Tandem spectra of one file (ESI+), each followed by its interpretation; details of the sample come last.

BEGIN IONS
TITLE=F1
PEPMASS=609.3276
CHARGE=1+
108.081 210 C7H10N+
124.076 24
126.092 26
150.091 450 C9H12NO+
168.102 999 C9H14NO2+
169.105 37
231.149 81 C14H19N2O+
233.166 28
273.160 175 C16H21N2O2+
275.175 110 C16H23N2O2+
291.170 365 C16H23N2O3+
292.174 28
293.185 256 C16H25N2O3+
END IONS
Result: Tentative composition C33H45N4O7+. Likely class: Tetrapyrroles and derivatives. This scan alone may not settle the call. Estimated probability 0.85. Eluted at 263 s.

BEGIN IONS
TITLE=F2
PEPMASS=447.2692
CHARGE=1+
60.081 54
81.070 55 C6H9+
85.029 361 C4H5O2+
86.032 26
93.070 21 C7H9+
95.085 70 C7H11+
107.085 27 C8H11+
121.101 67 C9H13+
123.080 23 C8H11O+
135.116 24 C10H15+
145.101 23 C11H13+
152.056 25
157.100 22
159.117 27 C12H15+
189.163 21 C14H21+
211.146 21
429.276 23
447.270 999 C24H40NaO6+ (precursor)
END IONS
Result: Tentative composition C24H40NaO6+. This scan alone may not settle the call. Estimated probability 0.56. Eluted at 264 s.

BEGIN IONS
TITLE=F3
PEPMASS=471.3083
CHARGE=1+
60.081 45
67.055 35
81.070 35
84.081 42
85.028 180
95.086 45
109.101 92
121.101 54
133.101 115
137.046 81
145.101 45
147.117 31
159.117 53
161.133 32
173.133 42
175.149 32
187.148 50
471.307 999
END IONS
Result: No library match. No formula scored well. By mass alone: 173.133 C13H17+, 161.133 C12H17+, 159.117 C12H15+, 147.117 C11H15+, 145.101 C11H13+, 133.101 C10H13+, 121.101 C9H13+, 109.101 C8H13+, 95.086 C7H11+, 85.028 C4H5O2+, 84.081 C5H10N+, 81.070 C6H9+, 67.055 C5H7+, 60.081 C3H10N+. Often a marker: 85.028 (the acylcarnitine marker), 84.081 (lysine or pipecolate immonium); isomers are possible. Eluted at 265 s.

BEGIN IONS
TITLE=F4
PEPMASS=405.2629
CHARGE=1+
95.086 131 C7H11+
97.065 625 C6H9O+
107.086 131 C8H11+
119.085 144 C9H11+
145.101 202 C11H13+
157.101 135 C12H13+
159.117 137 C12H15+
171.117 150 C13H15+
199.148 166 C15H19+
209.133 542 C16H17+
227.143 236 C16H19O+
241.159 167 C17H21O+
268.182 250 C19H24O+•
333.221 302 C24H29O+
351.232 525 C24H31O2+
369.242 999 C24H33O3+
387.255 151 C24H35O4+
405.264 623 C24H37O5+ (precursor)
END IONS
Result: [M+H]+ of C24H36O5; a weak lead is 7alpha,12alpha-dihydroxy-3-oxochol-4-en-24-oate, CC(CCC(=O)O)C1CCC2C3C(O)CC4=CC(=O)CCC4(C)C3CC(O)C12C or something close to it. Likely class: Steroids and steroid derivatives. Estimated probability 0.51. Eluted at 267 s.
Chance of each structure for C24H36O5 [M+H]+: 7alpha,12alpha-dihydroxy-3-oxochol-4-en-24-oate, CC(CCC(=O)O)C1CCC2C3C(O)CC4=CC(=O)CCC4(C)C3CC(O)C12C 19% | 3alpha,12alpha-Dihydroxy-6-oxo-5beta-chol-7-en-24-oic Acid, CC(CCC(=O)O)C1CCC2C3=CC(=O)C4CC(O)CCC4(C)C3CC(O)C21C 12% | other 69%

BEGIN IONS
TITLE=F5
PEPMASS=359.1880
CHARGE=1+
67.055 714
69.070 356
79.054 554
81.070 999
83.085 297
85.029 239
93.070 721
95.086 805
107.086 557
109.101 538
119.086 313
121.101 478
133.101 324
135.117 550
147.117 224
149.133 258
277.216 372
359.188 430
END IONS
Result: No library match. Formula candidates: C18H31O5S+ (score 0.37, explains 100%). By mass alone: 149.133 C11H17+, 147.117 C11H15+, 135.117 C10H15+, 133.101 C10H13+, 121.101 C9H13+, 119.086 C9H11+, 109.101 C8H13+, 107.086 C8H11+, 95.086 C7H11+, 93.070 C7H9+, 85.029 C4H5O2+, 83.085 C6H11+, 81.070 C6H9+, 79.054 C6H7+, 69.070 C5H9+, 67.055 C5H7+. Eluted at 268 s.

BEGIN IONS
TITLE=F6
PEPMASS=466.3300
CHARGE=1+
81.070 89 C6H9+
86.096 59 C5H12N+
95.060 92 C5H7N2+
95.085 84 C7H11+
109.101 102 C8H13+
110.071 835 C5H8N3+
112.087 64 C5H10N3+
119.086 90 C9H11+
121.101 63 C9H13+
145.102 84 C11H13+
147.116 54 C11H15+
156.077 381 C6H10N3O2+
157.101 62 C12H13+
159.117 70 C12H15+
171.117 76 C13H15+
199.148 62 C15H19+
420.322 212 C24H42N3O3+
466.328 999 C25H44N3O5+ (precursor)
END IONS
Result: Tentative composition C25H44N3O5+. Estimated probability 0.53. Eluted at 270 s.
Chance of each structure for C25H43N3O5 [M+H]+: O=C(O)CCCCCCCCCCCCCCCCCC(=O)NC(Cc1cnc[nH]1)C(=O)O (in silico) 10% | other 90%

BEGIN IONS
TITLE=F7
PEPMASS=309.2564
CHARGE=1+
81.070 70 C6H9+
93.070 45 C7H9+
95.086 68 C7H11+
107.085 48 C8H11+
109.101 65 C8H13+
135.117 56 C10H15+
145.101 68 C11H13+
147.117 84 C11H15+
149.132 64 C11H17+
159.117 116 C12H15+
161.132 117 C12H17+
173.132 50 C13H17+
185.132 52 C14H17+
199.148 117 C15H19+
201.164 49 C15H21+
213.164 94 C16H21+
291.212 46
309.257 999 C23H33+ (precursor)
END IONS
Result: Tentative composition C23H33+. This ion alone may not settle the call. Estimated probability 0.80. Eluted at 271 s.

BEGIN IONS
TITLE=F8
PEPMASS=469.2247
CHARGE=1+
81.070 275 C6H9+
95.085 447 C7H11+
97.065 999 C6H9O+
107.086 328 C8H11+
109.065 291 C7H9O+
119.085 310 C9H11+
121.101 271 C9H13+
133.101 285 C10H13+
135.117 248 C10H15+
145.101 270 C11H13+
157.102 314 C12H13+
159.117 470 C12H15+
161.133 320 C12H17+
173.133 323 C13H17+
235.169 253 C15H23O2+
335.236 249
353.247 545
371.257 814 C24H35O3+
END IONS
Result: Ion C24H37O7S+, likely [M+H]+ of C24H36O7S; structure open. Likely class: Steroids and steroid derivatives. Estimated probability 0.87. Eluted at 275 s.

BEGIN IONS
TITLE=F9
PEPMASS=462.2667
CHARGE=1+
81.070 117 C6H9+
95.085 128 C7H11+
105.070 145 C8H9+
126.022 999 C2H8NO3S+
133.101 157 C10H13+
136.062 491
145.101 110 C11H13+
157.101 97 C12H13+
159.117 116 C12H15+
185.132 165 C14H17+
199.149 119 C15H19+
208.064 113 C7H14NO4S+
209.133 281 C16H17+
227.144 416 C16H19O+
227.179 113 C17H23+
319.241 341 C24H31+
337.252 813 C24H33O+
462.266 433 C26H40NO4S+ (precursor)
END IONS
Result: Tentative composition C26H40NO4S+. Estimated probability 0.64. Eluted at 277 s.

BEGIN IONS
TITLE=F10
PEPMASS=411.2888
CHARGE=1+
81.070 247 C6H9+
85.029 251 C4H5O2+
93.070 227 C7H9+
95.085 248 C7H11+
105.070 258 C8H9+
107.085 204 C8H11+
118.086 865
119.086 270 C9H11+
121.101 183 C9H13+
133.101 198 C10H13+
145.101 273 C11H13+
157.101 233 C12H13+
159.117 310 C12H15+
161.132 225 C12H17+
171.117 206 C13H15+
213.164 208 C16H21+
253.195 261 C19H25+
411.290 999 C27H39O3+ (precursor)
END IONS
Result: Tentative composition C27H39O3+. Estimated probability 0.74. Eluted at 278 s.

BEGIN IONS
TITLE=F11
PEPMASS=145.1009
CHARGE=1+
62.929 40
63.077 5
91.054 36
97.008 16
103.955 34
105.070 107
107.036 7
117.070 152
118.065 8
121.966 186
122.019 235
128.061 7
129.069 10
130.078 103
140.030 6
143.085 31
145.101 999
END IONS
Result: The ion is C11H13+. This scan alone may not settle the call. Eluted at 283 s.

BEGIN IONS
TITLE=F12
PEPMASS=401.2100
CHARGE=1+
57.070 113 C4H9+
71.086 280 C5H11+
76.022 145 C2H6NS+
81.070 360 C6H9+
84.081 96 C5H10N+
93.070 121 C7H9+
95.086 315 C7H11+
109.101 119 C8H13+
137.132 131 C10H17+
139.021 150 C7H7OS+
155.143 377 C10H19O+
162.022 523 C5H8NO3S+
179.049 652
222.185 999 C14H24NO+
223.169 127 C14H23O2+
240.196 103 C14H26NO2+
280.172 622 C16H26NOS+
308.167 944 C17H26NO2S+
END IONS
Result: Ion C19H33N2O5S+, likely [M+H]+ of C19H32N2O5S; structure open. Likely class: Carboxylic acids and derivatives. This scan alone may not settle the call. Estimated probability 0.76. Eluted at 285 s.

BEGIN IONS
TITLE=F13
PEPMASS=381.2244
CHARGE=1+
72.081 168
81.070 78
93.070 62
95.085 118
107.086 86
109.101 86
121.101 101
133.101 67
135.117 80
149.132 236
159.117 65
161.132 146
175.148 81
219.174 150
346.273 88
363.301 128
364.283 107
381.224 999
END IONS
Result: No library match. No formula scored well. By mass alone: 161.132 C12H17+, 159.117 C12H15+, 149.132 C11H17+, 135.117 C10H15+, 133.101 C10H13+, 121.101 C9H13+, 109.101 C8H13+, 107.086 C8H11+, 95.085 C7H11+, 93.070 C7H9+, 81.070 C6H9+, 72.081 C4H10N+. Eluted at 286 s.

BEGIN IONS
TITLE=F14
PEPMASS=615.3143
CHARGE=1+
146.058 73 C7H9NNaO+
146.928 32
190.186 29
202.083 999 C10H13NNaO2+
267.292 30
313.152 815
314.152 38
325.152 180
470.928 33
END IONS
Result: Likely Urobilinogen, CCC1=C(C)C(Cc2[nH]c(Cc3[nH]c(CC4NC(=O)C(C)=C4CC)c(C)c3CCC(=O)O)c(CCC(=O)O)c2C)NC1=O (C33H44N4O6, [M+Na]+). Likely class: Tetrapyrroles and derivatives. Estimated probability 0.73. Eluted at 287 s.
Chance of each structure for C33H44N4O6 [M+Na]+: Urobilinogen, CCC1=C(C)C(Cc2[nH]c(Cc3[nH]c(CC4NC(=O)C(C)=C4CC)c(C)c3CCC(=O)O)c(CCC(=O)O)c2C)NC1=O 73% | CCC1=C(C)C(Cc2[nH]c(Cc3[nH]c(CC4NC(=O)C(CC)=C4C)c(C)c3CCC(=O)O)c(CCC(=O)O)c2C)NC1=O 8% | other 19%

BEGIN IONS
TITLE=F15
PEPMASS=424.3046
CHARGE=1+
81.070 93 C6H9+
93.069 60 C7H9+
95.085 172 C7H11+
119.085 57 C9H11+
133.101 70 C10H13+
147.117 66 C11H15+
149.134 54
157.101 51 C12H13+
159.117 79 C12H15+
161.132 54 C12H17+
171.116 56 C13H15+
173.133 54 C13H17+
284.095 51
335.240 64
353.249 322 C24H33O2+
371.259 999 C24H35O3+
372.264 66
389.272 49
END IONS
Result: [M+NH4]+ of C24H38O5; probably 3-Dehydrocholic acid, CC(CCC(=O)O)C1CCC2C3C(O)CC4CC(=O)CCC4(C)C3CC(O)C12C or a near isomer. Likely class: Steroids and steroid derivatives. Estimated probability 0.80. Eluted at 288 s.
Chance of each structure for C24H38O5 [M+NH4]+: 3-Dehydrocholic acid, CC(CCC(=O)O)C1CCC2C3C(O)CC4CC(=O)CCC4(C)C3CC(O)C12C 25% | 6alpha,7alpha-Dihydroxy-3-oxo-5beta-cholan-24-oic Acid, CC(CCC(=O)O)C1CCC2C3C(O)C(O)C4CC(=O)CCC4(C)C3CCC12C 6% | 6beta,12alpha-Dihydroxy-3-oxo-5beta-cholan-24-oic Acid, CC(CCC(=O)O)C1CCC2C3CC(O)C4CC(=O)CCC4(C)C3CC(O)C12C 5% | CC(CCC(=O)O)C1CCC2C3CCC4CC(O)CC(=O)C4(C)C3CC(O)C12C 5% | other 59%

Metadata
Organism: Mus musculus
MS platform: Q Exactive
Study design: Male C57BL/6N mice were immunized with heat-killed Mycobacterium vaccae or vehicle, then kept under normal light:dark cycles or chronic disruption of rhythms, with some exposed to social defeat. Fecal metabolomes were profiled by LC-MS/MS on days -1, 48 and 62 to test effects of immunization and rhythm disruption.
This injection: setting: normal light:dark cycle; treatment: heat-killed Mycobacterium vaccae immunization (vs vehicle); time: day 48; method: C18 reverse phase, positive mode, Q Exactive; social defeat: SHC; latitude and longitude as deposited: 40.10 N, 107.25 W; material: feces; strain: C57BL/6N
Project: ONR Primary - Stool
